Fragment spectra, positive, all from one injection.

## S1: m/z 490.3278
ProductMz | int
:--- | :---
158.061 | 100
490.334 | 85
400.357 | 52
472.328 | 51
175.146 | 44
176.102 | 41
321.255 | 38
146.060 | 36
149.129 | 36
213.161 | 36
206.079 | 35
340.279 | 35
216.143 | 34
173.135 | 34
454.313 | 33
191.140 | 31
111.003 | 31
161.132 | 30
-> Low-mass fragments fit 161.132 C12H17+, 149.129 C6H17N2O2+. It comes off at 684 s.

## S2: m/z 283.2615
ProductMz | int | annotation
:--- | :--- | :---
107.085 | 100 | C8H11+
135.117 | 96 | C10H15+
93.069 | 84 | C7H9+
121.101 | 69 | C9H13+
109.101 | 61 | C8H13+
149.132 | 51 | C11H17+
95.085 | 47 | C7H11+
97.065 | 33 | C6H9O+
97.100 | 30 | C7H13+
111.081 | 29 | C7H11O+
163.144 | 28 | 
139.112 | 27 | C9H15O+
91.054 | 27 | C7H7+
167.141 | 22 | 
123.117 | 19 | C9H15+
79.051 | 15 | 
153.126 | 15 | 
125.095 | 13 | C8H13O+
-> Ion C18H35O2+, likely [M+H]+ of C18H34O2; structure open. Class: Fatty Acyls. It comes off at 711 s.

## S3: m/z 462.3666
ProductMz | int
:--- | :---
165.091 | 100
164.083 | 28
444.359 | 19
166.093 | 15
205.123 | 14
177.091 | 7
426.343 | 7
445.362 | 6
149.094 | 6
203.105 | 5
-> Mass differences fit H2O to 444.359. Ranked ion formulas (unconfirmed): C27H48N3O3+ (66% of fragment height); C25H53NO4P+ (56% of fragment height). If right, neutral C27H47N3O3, [M+H]+. Under C27H48N3O3+: main product ions: 444.359 C27H46N3O2+, 205.123 C13H17O2+, 203.105 C13H15O2+, 177.091 C11H13O2+, 165.091 C10H13O2+. It comes off at 672 s.

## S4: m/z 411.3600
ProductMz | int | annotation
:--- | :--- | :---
109.101 | 100 | C8H13+
203.181 | 64 | 
161.132 | 64 | C12H17+
175.148 | 54 | C13H19+
189.165 | 53 | 
133.101 | 52 | C10H13+
149.132 | 47 | C11H17+
135.117 | 45 | C10H15+
121.102 | 42 | C9H13+
201.163 | 41 | C15H21+
147.117 | 39 | C11H15+
95.086 | 37 | 
173.132 | 35 | C13H17+
215.179 | 35 | C16H23+
187.149 | 34 | C14H19+
229.195 | 34 | C17H25+
119.086 | 34 | C9H11+
177.164 | 32 | C13H21+
-> Ion C29H47O+, likely [M+H]+ of C29H46O; structure open. It comes off at 677 s.
Chance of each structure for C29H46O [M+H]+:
  CC1(C)CCC2CCC3(C)C(=CCC4C5(C)CCC(=O)C(C)(C)C5CCC43C)C2C1, p=0.26
  CC1CCC2(C)CCC3(C)C(=CCC4C5(C)CCC(=O)C(C)C5CCC43C)C2C1C, p=0.03
  something else, p=0.71

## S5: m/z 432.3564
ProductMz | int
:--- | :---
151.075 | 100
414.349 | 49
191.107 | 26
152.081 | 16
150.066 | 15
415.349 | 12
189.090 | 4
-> Mass differences fit H2O to 414.349. Ranked ion formulas (unconfirmed): C26H46N3O2+ (58% of fragment height). If right, neutral C26H45N3O2, [M+H]+. Under C26H46N3O2+: peaks explained: 414.349 C26H44N3O+, 191.107 C12H15O2+, 189.090 C12H13O2+, 151.075 C9H11O2+, 150.066 C7H8N3O+. It comes off at 751 s.

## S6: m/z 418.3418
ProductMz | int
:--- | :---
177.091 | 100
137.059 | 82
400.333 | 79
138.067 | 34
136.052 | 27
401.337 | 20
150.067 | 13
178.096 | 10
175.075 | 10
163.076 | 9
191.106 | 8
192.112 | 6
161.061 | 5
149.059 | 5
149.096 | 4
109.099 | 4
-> Mass differences fit H2O to 400.333. Ranked ion formulas (unconfirmed): C23H49NO3P+ (67% of fragment height); C25H44N3O2+ (73% of fragment height). It comes off at 713 s.

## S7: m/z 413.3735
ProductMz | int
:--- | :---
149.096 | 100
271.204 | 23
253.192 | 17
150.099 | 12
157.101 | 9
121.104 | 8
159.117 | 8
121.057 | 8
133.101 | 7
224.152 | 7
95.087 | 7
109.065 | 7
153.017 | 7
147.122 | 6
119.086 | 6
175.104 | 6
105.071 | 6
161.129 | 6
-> Low-mass fragments fit 157.101 C12H13+, 149.096 C10H13O+, 133.101 C10H13+, 119.086 C9H11+, 109.065 C7H9O+. It comes off at 723 s.

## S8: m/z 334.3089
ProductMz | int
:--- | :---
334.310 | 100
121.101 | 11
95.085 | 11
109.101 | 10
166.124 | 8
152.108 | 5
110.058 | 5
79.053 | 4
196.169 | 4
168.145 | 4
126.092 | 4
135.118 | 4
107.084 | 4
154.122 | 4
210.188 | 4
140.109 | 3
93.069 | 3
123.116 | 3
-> Ion formula probably C22H40NO+. It comes off at 735 s.

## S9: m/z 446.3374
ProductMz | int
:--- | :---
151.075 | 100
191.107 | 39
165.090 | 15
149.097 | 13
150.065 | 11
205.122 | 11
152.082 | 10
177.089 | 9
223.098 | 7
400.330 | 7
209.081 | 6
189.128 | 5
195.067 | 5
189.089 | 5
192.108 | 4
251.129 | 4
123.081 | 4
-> Low-mass fragments fit 150.065 C7H8N3O+. Ranked ion formulas (unconfirmed): C24H49NO4P+ (59% of fragment height). It comes off at 717 s.

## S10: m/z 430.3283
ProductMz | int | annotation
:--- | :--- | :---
165.090 | 100 | C10H13O2+
120.080 | 97 | C8H10N+
166.088 | 58 | 
191.106 | 40 | C12H15O2+
149.097 | 27 | C10H13O+
151.076 | 25 | 
163.112 | 18 | C11H15O+
137.095 | 17 | 
121.098 | 14 | 
177.093 | 14 | 
131.083 | 14 | 
203.174 | 13 | 
159.115 | 12 | 
175.112 | 12 | C12H15O+
93.068 | 11 | 
145.100 | 11 | C11H13+
206.127 | 10 | 
192.110 | 10 | 
-> Likely the lipid FA 18:1 amide of phenylalanine (C27H43NO3, [M+H]+). It comes off at 708 s.

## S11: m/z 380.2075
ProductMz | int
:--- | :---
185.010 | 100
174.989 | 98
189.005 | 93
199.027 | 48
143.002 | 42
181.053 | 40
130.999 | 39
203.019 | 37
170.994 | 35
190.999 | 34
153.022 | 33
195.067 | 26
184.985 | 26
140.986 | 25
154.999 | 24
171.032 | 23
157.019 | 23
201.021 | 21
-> Likely metal adduct ion. It comes off at 710 s.

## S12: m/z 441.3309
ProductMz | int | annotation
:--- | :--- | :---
441.332 | 100 | C27H46NaO3+ (precursor)
158.034 | 42 | C8H7NaO2+•
305.282 | 19 | 
199.074 | 8 | 
306.287 | 5 | 
339.223 | 5 | 
159.039 | 5 | 
123.118 | 4 | 
175.149 | 3 | 
191.179 | 3 | C14H23+
189.165 | 3 | 
95.085 | 3 | C7H11+
213.088 | 3 | C12H14NaO2+
160.049 | 3 | 
321.196 | 2 | 
231.216 | 2 | 
165.086 | 2 | 
151.080 | 2 | 
-> Ion formula probably C27H46NaO3+. A better scan would help confirm this. It comes off at 712 s.

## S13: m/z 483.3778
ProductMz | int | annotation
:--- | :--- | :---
483.381 | 100 | C30H52NaO3+ (precursor)
453.371 | 15 | C29H50NaO2+ (CH2O lost)
321.276 | 13 | C19H38NaO2+
256.267 | 5 | 
399.326 | 4 | C27H43O2+ (C3H9NaO lost)
181.083 | 4 | C8H14NaO3+
134.992 | 4 | 
293.104 | 4 | 
163.077 | 4 | 
425.254 | 4 | 
214.012 | 4 | 
-> Ion C30H52NaO3+, likely [M+Na]+ of C30H52O3; structure open. It comes off at 675 s.
Chance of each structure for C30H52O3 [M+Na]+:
  Protopanaxadiol, CC(C)=CCCC(C)(O)C1CCC2(C)C1C(O)CC1C3(C)CCC(O)C(C)(C)C3CCC12C, p=0.15
  something else, p=0.85

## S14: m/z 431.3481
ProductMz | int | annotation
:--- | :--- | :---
151.075 | 100 | C9H11O2+
149.096 | 47 | C10H13O+
189.088 | 22 | 
121.100 | 11 | C9H13+
221.119 | 11 | 
123.081 | 10 | 
109.102 | 9 | C8H13+
231.139 | 8 | 
189.125 | 8 | 
152.076 | 8 | 
135.114 | 8 | 
177.091 | 8 | C11H13O2+
150.100 | 7 | 
165.092 | 7 | C10H13O2+
205.121 | 7 | 
111.081 | 6 | 
85.029 | 6 | 
214.143 | 6 | 
-> Ion C28H47O3+, likely [M+H]+ of C28H46O3; structure open. Class: Prenol lipids. A better scan would help confirm this. It comes off at 739 s.
Chance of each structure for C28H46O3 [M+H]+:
  Cc1c(O)cc2c(c1C)OC(C)(C(=O)CCC(C)CCCC(C)CCCC(C)C)CC2 (in silico), p=0.07
  Cc1c(O)cc2c(c1C)OC(C)(CCCC(C)CCCC(C)CCCC(C)C)CC2=O, p=0.04
  something else, p=0.89

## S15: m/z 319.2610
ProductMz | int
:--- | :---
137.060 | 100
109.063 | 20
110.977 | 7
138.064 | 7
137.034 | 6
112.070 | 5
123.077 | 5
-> Ranked ion formulas (unconfirmed): C21H35O2+ (37% of fragment height). It comes off at 715 s.

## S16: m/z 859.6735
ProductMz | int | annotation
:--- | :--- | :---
441.333 | 100 | C27H46NaO3+
440.326 | 34 | 
442.336 | 26 | 
857.663 | 13 | 
-> Ion formula probably C54H92NaO6+. Class: Steroids and steroid derivatives. It comes off at 714 s.

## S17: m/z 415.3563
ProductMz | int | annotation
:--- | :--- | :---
151.075 | 100 | C9H11O2+
191.107 | 48 | C12H15O2+
205.122 | 12 | C13H17O2+
177.091 | 11 | C11H13O2+
123.079 | 9 | 
152.079 | 8 | 
255.211 | 6 | C19H27+
161.131 | 5 | 
273.222 | 4 | C19H29O+
-> Ion formula probably C28H47O2+. Class: Prenol lipids. It comes off at 749 s.
Chance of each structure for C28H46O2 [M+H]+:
  CC(C)=CCCC(C)CCCC(C)CCCC1(C)CCc2cc(O)c(C)c(C)c2O1, p=0.24
  CC(C)=CCCC(C)CCCC(C)CCCC1(C)CCc2c(C)c(O)cc(C)c2O1, p=0.13
  something else, p=0.63

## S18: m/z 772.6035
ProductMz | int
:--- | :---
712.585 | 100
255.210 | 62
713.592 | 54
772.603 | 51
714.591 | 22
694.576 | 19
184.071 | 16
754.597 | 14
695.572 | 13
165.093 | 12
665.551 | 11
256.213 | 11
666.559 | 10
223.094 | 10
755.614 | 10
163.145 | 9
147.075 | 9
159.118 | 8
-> Mass differences fit H2O to 754.597, C2H4O2 to 712.585. It comes off at 727 s.

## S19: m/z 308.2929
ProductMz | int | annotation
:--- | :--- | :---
308.293 | 100 | C20H38NO+ (precursor)
252.232 | 22 | C16H30NO+ (C4H8 lost)
182.157 | 12 | 
98.062 | 12 | 
91.055 | 11 | C7H7+
109.100 | 10 | C8H13+
140.107 | 10 | C8H14NO+
107.087 | 9 | 
154.124 | 9 | 
253.233 | 8 | 
126.093 | 8 | 
161.132 | 7 | C12H17+
109.066 | 7 | 
184.207 | 6 | C12H26N+
235.199 | 6 | 
122.110 | 6 | 
136.125 | 6 | 
210.184 | 6 | C13H24NO+ (C7H14 lost)
-> Ion C20H38NO+, likely [M+H]+ of C20H37NO; structure open. It comes off at 716 s.

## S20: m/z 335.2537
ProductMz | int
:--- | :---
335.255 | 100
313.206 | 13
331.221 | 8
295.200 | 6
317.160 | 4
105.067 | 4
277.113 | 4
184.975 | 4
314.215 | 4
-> The ion is C19H36NaO3+. Another ion of the same compound would help confirm this. It comes off at 696 s.

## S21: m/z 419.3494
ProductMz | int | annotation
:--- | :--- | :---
137.059 | 100 | C8H9O2+
177.091 | 86 | C11H13O2+
191.106 | 34 | C12H15O2+
163.075 | 22 | C10H11O2+
138.064 | 9 | 
178.095 | 8 | 
149.096 | 6 | C10H13O+
109.064 | 4 | C7H9O+
-> [M+H]+ of C27H46O3; a weak lead is Cc1cc(O)cc2c1OC(C)(CCCC(C)CCCC(C)CCCC(C)CO)CC2 or something close to it. Class: Prenol lipids. It comes off at 730 s.
Chance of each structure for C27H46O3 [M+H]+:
  Cc1cc(O)cc2c1OC(C)(CCCC(C)CCCC(C)CCCC(C)CO)CC2, p=0.49
  something else, p=0.51

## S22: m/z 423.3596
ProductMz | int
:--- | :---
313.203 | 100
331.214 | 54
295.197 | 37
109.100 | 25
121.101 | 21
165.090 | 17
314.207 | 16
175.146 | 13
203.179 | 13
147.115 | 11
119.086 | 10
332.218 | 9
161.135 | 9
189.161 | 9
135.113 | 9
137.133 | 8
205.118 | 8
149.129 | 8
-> Ion formula probably C30H47O+. May be an in-source fragment. Some main peaks are unassigned, so the spectrum may be mixed. It comes off at 694 s.

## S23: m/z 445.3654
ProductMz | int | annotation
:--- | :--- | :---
165.091 | 100 | C10H13O2+
149.096 | 11 | C10H13O+
166.095 | 11 | 
137.095 | 6 | C9H13O+
-> The ion is C29H49O3+. A better scan would help confirm this. It comes off at 671 s.

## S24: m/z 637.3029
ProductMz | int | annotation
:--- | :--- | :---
581.243 | 100 | C29H43O8P2+ (C4H8 lost)
393.086 | 54 | C15H23O8P2+
337.026 | 47 | C18H10O5P+
525.181 | 46 | C25H35O8P2+
582.247 | 35 | 
637.303 | 26 | C33H51O8P2+ (precursor)
526.188 | 15 | 
469.118 | 12 | C21H27O8P2+
147.116 | 11 | C11H15+
239.046 | 7 | C11H12O4P+
394.091 | 7 | 
338.029 | 6 | 
583.249 | 6 | 
295.107 | 5 | C8H25O7P2+
-> Ion formula probably C33H51O8P2+. It comes off at 714 s.
Chance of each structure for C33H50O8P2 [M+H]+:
  CC(C)(C)c1ccc(OP2(=O)OCC3(CO2)COP(=O)(Oc2ccc(C(C)(C)C)cc2C(C)(C)C)OC3)c(C(C)(C)C)c1, p=0.47
  something else, p=0.53

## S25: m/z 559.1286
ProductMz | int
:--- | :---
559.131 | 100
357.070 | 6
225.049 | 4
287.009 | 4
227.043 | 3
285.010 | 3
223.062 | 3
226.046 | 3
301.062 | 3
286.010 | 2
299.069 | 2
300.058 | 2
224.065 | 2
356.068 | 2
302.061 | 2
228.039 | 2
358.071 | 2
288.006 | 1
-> Likely siloxane background ion. A better scan would help confirm this. It comes off at 730 s.

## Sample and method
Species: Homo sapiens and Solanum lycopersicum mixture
Acquired on: maXis
Sample: serum percent: 50; extract: 70/30 methanol/water, SPE Oasis HLB; material: mixture of human serum (NIST SRM 1950), human fecal extracts and tomato seedling extract
Dataset: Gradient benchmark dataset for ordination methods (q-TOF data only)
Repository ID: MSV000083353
